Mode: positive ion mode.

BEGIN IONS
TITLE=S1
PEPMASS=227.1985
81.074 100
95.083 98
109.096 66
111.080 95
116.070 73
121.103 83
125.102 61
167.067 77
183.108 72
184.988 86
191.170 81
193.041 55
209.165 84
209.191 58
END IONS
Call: The ion is C14H27O2+. This scan alone may not settle the call. Retention time: 1.0 min.

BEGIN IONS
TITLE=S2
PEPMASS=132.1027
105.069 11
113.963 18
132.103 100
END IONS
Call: Best ion formula, uncertain: C6H14NO2+. This scan alone may not settle the call. Retention time: 3.8 min.

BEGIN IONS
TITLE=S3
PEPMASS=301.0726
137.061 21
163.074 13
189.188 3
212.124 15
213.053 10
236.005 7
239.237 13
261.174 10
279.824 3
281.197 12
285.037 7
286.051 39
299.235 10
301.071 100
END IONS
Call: Best ion formula, uncertain: C16H13O6+. This scan alone may not settle the call. Retention time: 4.1 min.

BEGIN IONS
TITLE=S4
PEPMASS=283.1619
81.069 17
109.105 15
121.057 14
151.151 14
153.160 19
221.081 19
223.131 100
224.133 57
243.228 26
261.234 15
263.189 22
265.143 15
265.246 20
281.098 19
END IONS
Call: Unassigned. Retention time: 3.6 min.

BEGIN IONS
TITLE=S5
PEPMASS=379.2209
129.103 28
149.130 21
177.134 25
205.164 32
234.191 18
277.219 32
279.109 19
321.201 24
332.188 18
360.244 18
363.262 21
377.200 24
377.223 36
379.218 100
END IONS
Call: Low-mass fragments fit 129.103 C6H13N2O+. Retention time: 4.2 min.

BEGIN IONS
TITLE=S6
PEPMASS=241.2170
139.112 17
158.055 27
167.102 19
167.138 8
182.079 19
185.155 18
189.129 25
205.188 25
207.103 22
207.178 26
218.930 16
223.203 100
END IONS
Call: Precursor loses C4H8 to 185.155. Low-mass fragments fit 139.112 C9H15O+. Retention time: 1.5 min.

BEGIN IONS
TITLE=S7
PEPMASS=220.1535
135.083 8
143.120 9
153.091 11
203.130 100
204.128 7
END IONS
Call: Best ion formula, uncertain: C10H22NO4+. Retention time: 3.9 min.

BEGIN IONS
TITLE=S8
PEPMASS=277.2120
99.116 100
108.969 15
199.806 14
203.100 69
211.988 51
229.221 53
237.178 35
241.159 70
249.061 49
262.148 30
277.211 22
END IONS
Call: The ion is C16H30NaO2+. Another ion of the same compound would help confirm this. Some main peaks are unassigned, so the spectrum may be mixed. Retention time: 3.9 min.

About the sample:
Source: Homo sapiens
Mass spectrometer: maXis
Study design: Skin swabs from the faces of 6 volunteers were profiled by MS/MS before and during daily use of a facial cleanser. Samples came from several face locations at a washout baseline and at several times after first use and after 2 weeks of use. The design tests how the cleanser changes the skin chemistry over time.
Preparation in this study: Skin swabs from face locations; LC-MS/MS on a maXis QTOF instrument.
Treatment: Colgate facial cleanser
Material: facial skin swab
Time: day 14, 88 hours after use
Data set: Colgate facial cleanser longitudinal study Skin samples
Tags: Facial cleanser, skin, temporal
MassIVE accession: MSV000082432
